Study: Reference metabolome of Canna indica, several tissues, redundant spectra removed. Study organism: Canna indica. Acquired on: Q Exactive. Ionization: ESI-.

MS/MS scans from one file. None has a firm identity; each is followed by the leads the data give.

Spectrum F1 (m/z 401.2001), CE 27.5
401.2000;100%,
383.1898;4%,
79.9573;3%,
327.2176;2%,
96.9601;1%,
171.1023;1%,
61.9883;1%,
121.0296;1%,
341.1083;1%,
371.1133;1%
Tentative composition C20H33O6S-.

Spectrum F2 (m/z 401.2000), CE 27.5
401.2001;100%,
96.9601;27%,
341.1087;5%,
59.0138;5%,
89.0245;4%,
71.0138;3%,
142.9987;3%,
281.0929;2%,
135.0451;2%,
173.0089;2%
Tentative formulas, best first: C20H33O6S- (66% of fragment height). Small ions: 142.9987 C5H3O5-, 89.0245 C3H5O3-, 71.0138 C3H3O2-, 59.0138 C2H3O2-.

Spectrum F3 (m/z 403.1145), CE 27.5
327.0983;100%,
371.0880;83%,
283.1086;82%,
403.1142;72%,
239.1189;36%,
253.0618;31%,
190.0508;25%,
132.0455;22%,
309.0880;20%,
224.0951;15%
The ion is C19H19N2O8-.

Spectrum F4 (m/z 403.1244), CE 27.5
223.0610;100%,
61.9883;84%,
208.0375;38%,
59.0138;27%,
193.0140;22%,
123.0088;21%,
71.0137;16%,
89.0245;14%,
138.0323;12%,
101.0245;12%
The ion is C17H23O11-.

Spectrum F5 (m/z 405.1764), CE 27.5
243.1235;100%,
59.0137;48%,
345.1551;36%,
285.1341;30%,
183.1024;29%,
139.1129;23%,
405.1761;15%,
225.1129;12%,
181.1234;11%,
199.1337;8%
The ion is C18H29O10-.

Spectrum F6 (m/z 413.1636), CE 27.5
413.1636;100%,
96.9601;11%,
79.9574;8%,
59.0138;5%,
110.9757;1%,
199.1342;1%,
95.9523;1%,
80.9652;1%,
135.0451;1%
C20H29O7S-; most likely C20H30O7S as [M-H]-. No structure assigned.
Peaks: m/z 59.0138 C2H3O2-; m/z 80.9652 HO3S-; m/z 96.9601 HO4S-; m/z 110.9757 CH3O4S-; m/z 135.0451 C8H7O2-; m/z 199.1342 C11H19O3-; m/z 413.1636 precursor

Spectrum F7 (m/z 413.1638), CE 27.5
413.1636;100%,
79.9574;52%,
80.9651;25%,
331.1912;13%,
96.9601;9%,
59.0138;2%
Tentative composition C20H29O7S-.
Peaks: m/z 59.0138 C2H3O2-; m/z 80.9651 HO3S-; m/z 96.9601 HO4S-; m/z 413.1636 precursor

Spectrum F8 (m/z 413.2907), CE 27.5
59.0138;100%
C23H41O6-; most likely C23H42O6 as [M-H]-. No structure assigned.
Peaks: m/z 59.0138 C2H3O2-

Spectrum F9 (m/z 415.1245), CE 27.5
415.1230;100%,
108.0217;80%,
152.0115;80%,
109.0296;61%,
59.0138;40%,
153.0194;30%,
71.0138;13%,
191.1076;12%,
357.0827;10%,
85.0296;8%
Small ions: 109.0296 C6H5O2-, 85.0296 C4H5O2-, 71.0138 C3H3O2-, 59.0138 C2H3O2-.

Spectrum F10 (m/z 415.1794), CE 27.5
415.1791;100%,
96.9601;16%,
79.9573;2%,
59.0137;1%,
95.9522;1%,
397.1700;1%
Tentative composition C20H31O7S-.
Peaks: m/z 59.0137 C2H3O2-; m/z 96.9601 HO4S-; m/z 397.1700 C20H29O6S-; m/z 415.1791 precursor

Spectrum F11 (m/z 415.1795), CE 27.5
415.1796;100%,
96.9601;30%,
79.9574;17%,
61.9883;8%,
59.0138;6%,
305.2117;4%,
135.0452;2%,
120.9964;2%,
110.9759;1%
Tentative composition C20H31O7S-.
Peaks: m/z 59.0138 C2H3O2-; m/z 96.9601 HO4S-; m/z 110.9759 CH3O4S-; m/z 120.9964 C3H5O3S-; m/z 135.0452 C8H7O2-; m/z 415.1796 precursor

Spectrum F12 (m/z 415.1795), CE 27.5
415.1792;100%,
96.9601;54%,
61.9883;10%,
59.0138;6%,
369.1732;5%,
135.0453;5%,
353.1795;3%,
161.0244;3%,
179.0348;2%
Tentative formulas, best first: C20H31O7S- (64% of fragment height). Small ions: 59.0138 C2H3O2-.

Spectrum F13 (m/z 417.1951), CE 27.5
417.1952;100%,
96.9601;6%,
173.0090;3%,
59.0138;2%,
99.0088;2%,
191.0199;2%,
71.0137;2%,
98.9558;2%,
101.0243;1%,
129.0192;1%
Tentative composition C20H33O7S-.
Peaks: m/z 59.0138 C2H3O2-; m/z 71.0137 C3H3O2-; m/z 96.9601 HO4S-; m/z 99.0088 C4H3O3-; m/z 101.0243 C4H5O3-; m/z 129.0192 C5H5O4-; m/z 173.0090 C6H5O6-; m/z 191.0199 C6H7O7-; m/z 417.1952 precursor

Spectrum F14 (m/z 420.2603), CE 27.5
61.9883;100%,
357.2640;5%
Tentative composition C20H38NO8-.

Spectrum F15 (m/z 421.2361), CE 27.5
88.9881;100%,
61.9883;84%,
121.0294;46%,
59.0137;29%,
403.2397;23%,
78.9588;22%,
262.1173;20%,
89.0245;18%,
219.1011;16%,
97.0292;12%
Small ions: 89.0245 C3H5O3-, 59.0137 C2H3O2-. Commonly read as 89.0245 (lactate), though other structures fit.

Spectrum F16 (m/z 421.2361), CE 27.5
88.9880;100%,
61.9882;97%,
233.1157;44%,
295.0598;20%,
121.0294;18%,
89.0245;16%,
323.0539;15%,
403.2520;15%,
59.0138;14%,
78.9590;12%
Small ions: 89.0245 C3H5O3-, 59.0138 C2H3O2-. Commonly read as 89.0245 (lactate), though other structures fit.

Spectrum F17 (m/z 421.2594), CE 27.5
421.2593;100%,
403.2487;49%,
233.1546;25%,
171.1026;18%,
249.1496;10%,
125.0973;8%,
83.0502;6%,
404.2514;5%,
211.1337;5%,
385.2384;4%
The ion is C24H37O6-.
Peaks: m/z 83.0502 C5H7O-; m/z 125.0973 C8H13O-; m/z 171.1026 C9H15O3-; m/z 211.1337 C12H19O3-; m/z 233.1546 C15H21O2-; m/z 249.1496 C15H21O3-; m/z 421.2593 precursor

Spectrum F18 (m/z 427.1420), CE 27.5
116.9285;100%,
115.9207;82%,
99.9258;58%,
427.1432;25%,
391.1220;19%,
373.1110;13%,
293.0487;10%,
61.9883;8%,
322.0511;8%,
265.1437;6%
Losses from the precursor: 2 H2O to 391.1220, 3 H2O to 373.1110.

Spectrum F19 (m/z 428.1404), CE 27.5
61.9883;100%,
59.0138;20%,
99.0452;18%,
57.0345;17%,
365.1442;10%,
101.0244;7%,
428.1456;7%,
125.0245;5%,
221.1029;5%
Tentative formulas, best first: C15H26NO13- (84% of fragment height). Under C15H26NO13-: assigned ions: 221.1029 C9H17O6-, 125.0245 C6H5O3-, 101.0244 C4H5O3-, 99.0452 C5H7O2-, 59.0138 C2H3O2-, 57.0345 C3H5O-.

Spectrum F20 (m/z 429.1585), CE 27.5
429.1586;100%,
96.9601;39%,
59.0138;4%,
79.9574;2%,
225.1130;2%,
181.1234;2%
Tentative formulas, best first: C20H29O8S- (78% of fragment height). Small ions: 59.0138 C2H3O2-.

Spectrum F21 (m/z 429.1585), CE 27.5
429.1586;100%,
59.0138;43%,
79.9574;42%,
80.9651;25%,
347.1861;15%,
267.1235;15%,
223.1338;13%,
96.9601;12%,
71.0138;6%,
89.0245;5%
Small ions: 89.0245 C3H5O3-, 71.0138 C3H3O2-, 59.0138 C2H3O2-.

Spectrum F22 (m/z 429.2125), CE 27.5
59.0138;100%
Tentative composition C21H33O9-.
Peaks: m/z 59.0138 C2H3O2-

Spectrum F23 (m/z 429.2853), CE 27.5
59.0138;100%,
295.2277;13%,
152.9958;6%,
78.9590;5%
Tentative composition C23H41O7-.
Peaks: m/z 59.0138 C2H3O2-

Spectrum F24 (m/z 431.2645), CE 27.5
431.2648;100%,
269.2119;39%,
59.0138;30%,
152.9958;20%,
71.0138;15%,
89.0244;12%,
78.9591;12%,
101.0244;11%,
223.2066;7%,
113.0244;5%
C22H39O8-; most likely C22H40O8 as [M-H]-. No structure assigned.
Peaks: m/z 59.0138 C2H3O2-; m/z 71.0138 C3H3O2-; m/z 89.0244 C3H5O3-; m/z 101.0244 C4H5O3-; m/z 113.0244 C5H5O3-; m/z 223.2066 C15H27O-; m/z 431.2648 precursor

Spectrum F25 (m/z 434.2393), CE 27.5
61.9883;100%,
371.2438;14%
Tentative composition C20H36NO9-.

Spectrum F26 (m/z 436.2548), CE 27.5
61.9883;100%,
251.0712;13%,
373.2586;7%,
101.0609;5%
Tentative formulas, best first: C20H38NO9- (59% of fragment height). Small ions: 101.0609 C5H9O2-.

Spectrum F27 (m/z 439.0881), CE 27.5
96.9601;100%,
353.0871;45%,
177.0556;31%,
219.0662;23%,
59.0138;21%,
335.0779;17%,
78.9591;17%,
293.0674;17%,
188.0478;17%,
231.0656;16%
Small ions: 59.0138 C2H3O2-.

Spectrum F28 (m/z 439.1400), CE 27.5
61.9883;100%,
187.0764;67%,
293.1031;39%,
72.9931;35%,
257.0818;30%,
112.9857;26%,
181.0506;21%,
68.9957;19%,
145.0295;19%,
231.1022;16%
Tentative composition C24H23O8-.

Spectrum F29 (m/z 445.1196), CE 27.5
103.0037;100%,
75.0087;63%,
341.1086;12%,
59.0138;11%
Tentative formulas, best first: C28H17N2O4- (96% of fragment height). Top candidate: [M-H]- of C28H18N2O4. Under C28H17N2O4-: fragments: 341.1086 C25H13N2-, 103.0037 C3H3O4-, 75.0087 C2H3O3-, 59.0138 C2H3O2-.

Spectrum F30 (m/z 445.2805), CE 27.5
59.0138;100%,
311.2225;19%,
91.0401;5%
Tentative composition C23H41O8-.
Peaks: m/z 59.0138 C2H3O2-; m/z 91.0401 C3H7O3-
